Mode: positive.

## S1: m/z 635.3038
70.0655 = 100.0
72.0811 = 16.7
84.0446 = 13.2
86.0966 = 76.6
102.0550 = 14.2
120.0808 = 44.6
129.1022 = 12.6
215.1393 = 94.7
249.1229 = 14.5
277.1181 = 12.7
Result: Tentative composition C29H43N6O10+. A better scan would help confirm this. Retention 2.5 min.

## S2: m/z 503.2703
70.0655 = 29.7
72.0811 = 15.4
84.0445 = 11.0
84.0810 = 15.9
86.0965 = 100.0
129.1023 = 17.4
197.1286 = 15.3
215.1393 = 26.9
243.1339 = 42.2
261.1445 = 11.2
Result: Tentative composition C22H39N4O9+. Retention 2.5 min.

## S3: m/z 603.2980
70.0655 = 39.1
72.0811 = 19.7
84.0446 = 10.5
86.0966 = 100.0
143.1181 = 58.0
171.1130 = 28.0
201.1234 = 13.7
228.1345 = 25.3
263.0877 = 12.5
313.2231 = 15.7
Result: Tentative composition C25H43N6O11+. Retention 2.6 min.

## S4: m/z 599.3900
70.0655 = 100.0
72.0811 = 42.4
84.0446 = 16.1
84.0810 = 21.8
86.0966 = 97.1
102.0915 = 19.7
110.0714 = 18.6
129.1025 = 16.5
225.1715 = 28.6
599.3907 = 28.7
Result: Tentative composition C27H51N8O7+. A better scan would help confirm this. Retention 2.6 min.

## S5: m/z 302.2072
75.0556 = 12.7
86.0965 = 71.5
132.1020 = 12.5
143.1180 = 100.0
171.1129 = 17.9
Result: Tentatively Gly-Leu-Ile, CCC(C)C(NC(=O)C(CC(C)C)NC(=O)CN)C(=O)O or a related isomer (C14H27N3O4, [M+H]+). Retention 2.6 min.
Candidates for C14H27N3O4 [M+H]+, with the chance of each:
- Gly-Ile-Ile, CCC(C)C(NC(=O)C(NC(=O)CN)C(C)CC)C(=O)O: 0.17
- Gly-Leu-Ile, CCC(C)C(NC(=O)C(CC(C)C)NC(=O)CN)C(=O)O: 0.05
- Gly-Ile-Leu, CCC(C)C(NC(=O)CN)C(=O)NC(CC(C)C)C(=O)O: 0.04
- not listed: 0.74

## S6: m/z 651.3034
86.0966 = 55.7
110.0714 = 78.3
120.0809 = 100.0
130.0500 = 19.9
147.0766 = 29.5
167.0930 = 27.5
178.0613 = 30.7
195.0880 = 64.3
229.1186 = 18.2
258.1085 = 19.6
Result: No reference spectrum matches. No confident formula. Low-mass fragments fit 120.0809 C8H10N+, 110.0714 C5H8N3+, 86.0966 C5H12N+. Commonly read as 120.0809 (phenylalanine immonium), 110.0714 (histidine immonium), 86.0966 (leucine or isoleucine immonium), though other structures fit. Retention 2.6 min.

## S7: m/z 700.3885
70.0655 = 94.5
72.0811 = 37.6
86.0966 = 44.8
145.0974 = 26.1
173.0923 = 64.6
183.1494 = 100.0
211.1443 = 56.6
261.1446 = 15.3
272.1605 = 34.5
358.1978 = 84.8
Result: C31H54N7O11+; most likely C31H53N7O11 as [M+H]+. No structure assigned. Retention 2.5 min.
Candidates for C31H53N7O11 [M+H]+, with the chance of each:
- CC(C)CC(NC(=O)C1CCCN1C(=O)C(C)NC(=O)C(NC(=O)C(C)NC(=O)C(N)C(C)O)C(C)C)C(=O)NC(CCC(=O)O)C(=O)O (in silico): 0.13
- not listed: 0.87

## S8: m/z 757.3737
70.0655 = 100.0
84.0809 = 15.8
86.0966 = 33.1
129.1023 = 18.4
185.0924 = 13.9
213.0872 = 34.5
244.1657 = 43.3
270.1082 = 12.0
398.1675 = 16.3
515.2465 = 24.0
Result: Tentative composition C32H53N8O13+. Retention 2.5 min.

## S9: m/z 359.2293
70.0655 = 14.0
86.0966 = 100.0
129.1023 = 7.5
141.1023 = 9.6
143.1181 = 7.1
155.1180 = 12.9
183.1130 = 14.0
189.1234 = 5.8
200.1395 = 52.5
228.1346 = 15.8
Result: Tentatively Leu-Asn-Ile, CCC(C)C(NC(=O)C(CC(N)=O)NC(=O)C(N)CC(C)C)C(=O)O or a related isomer (C16H30N4O5, [M+H]+). Retention 2.6 min.
Candidates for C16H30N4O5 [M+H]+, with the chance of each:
- Leu-Asn-Ile, CCC(C)C(NC(=O)C(CC(N)=O)NC(=O)C(N)CC(C)C)C(=O)O: 0.17
- Ile-Asn-Ile, CCC(C)C(N)C(=O)NC(CC(N)=O)C(=O)NC(C(=O)O)C(C)CC: 0.12
- Ile-Asn-Leu, CCC(C)C(N)C(=O)NC(CC(N)=O)C(=O)NC(CC(C)C)C(=O)O: 0.07
- Leu-Asn-Leu, CC(C)CC(N)C(=O)NC(CC(N)=O)C(=O)NC(CC(C)C)C(=O)O: 0.06
- not listed: 0.58

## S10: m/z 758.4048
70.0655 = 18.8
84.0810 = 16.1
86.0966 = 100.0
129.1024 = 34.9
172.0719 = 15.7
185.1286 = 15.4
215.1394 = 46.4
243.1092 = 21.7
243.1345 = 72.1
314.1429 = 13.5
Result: C32H56N9O12+; most likely C32H55N9O12 as [M+H]+. No structure assigned. Retention 2.6 min.

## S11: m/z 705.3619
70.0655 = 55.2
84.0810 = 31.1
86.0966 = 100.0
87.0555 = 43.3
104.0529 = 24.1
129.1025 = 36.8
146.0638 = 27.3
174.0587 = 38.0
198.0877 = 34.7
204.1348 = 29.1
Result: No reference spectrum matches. No confident formula. Low-mass fragments fit 87.0555 C3H7N2O+, 86.0966 C5H12N+, 70.0655 C4H8N+. Commonly read as 86.0966 (leucine or isoleucine immonium), 70.0655 (proline immonium), though other structures fit. Retention 2.6 min.

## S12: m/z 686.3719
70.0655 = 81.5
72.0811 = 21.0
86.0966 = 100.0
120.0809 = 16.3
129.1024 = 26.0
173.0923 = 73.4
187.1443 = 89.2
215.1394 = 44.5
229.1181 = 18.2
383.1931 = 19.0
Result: C30H52N7O11+; most likely C30H51N7O11 as [M+H]+. No structure assigned. Retention 2.6 min.

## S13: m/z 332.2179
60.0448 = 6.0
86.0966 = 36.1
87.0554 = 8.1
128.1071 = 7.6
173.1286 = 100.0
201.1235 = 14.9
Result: Tentatively Ser-Ile-Leu, CCC(C)C(NC(=O)C(N)CO)C(=O)NC(CC(C)C)C(=O)O or a related isomer (C15H29N3O5, [M+H]+). Likely class: Carboxylic acids and derivatives. Retention 2.6 min.
Candidates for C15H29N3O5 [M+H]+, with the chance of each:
- Ser-Ile-Ile, CCC(C)C(NC(=O)C(NC(=O)C(N)CO)C(C)CC)C(=O)O: 0.16
- Ser-Ile-Leu, CCC(C)C(NC(=O)C(N)CO)C(=O)NC(CC(C)C)C(=O)O: 0.10
- Ser-Leu-Leu, CC(C)CC(NC(=O)C(CC(C)C)NC(=O)C(N)CO)C(=O)O: 0.04
- Ser-Leu-Ile, CCC(C)C(NC(=O)C(CC(C)C)NC(=O)C(N)CO)C(=O)O: 0.04
- not listed: 0.66

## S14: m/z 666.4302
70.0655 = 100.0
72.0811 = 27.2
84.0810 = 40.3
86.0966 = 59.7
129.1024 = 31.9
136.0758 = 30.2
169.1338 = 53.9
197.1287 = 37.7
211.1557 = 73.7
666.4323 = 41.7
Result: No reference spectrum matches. No confident formula. Low-mass fragments fit 169.1338 C9H17N2O+, 86.0966 C5H12N+, 70.0655 C4H8N+. Commonly read as 86.0966 (leucine or isoleucine immonium), 70.0655 (proline immonium), though other structures fit. Retention 2.5 min.

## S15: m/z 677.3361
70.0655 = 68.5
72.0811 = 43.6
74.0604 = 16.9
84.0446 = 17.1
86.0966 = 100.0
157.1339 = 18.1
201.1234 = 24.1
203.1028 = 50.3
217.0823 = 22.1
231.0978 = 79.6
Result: C28H49N6O13+; most likely C28H48N6O13 as [M+H]+. No structure assigned. A better scan would help confirm this. Retention 2.6 min.
Candidates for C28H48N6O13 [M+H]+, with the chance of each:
- CC(C)CC(NC(=O)C(CC(=O)O)NC(=O)C(NC(=O)C(NC(=O)C(CCC(=O)O)NC(=O)C(N)C(C)O)C(C)C)C(C)O)C(=O)O (in silico): 0.11
- not listed: 0.89

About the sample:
Sample origin: Mus musculus
Acquired on: Q Exactive
Run details: method: reverse phase C18, positive ESI, Q Exactive; material: duodenum; extract: methanol-water (1:1)
Project: ABX 3D Mouse Plates 1-16
Accession: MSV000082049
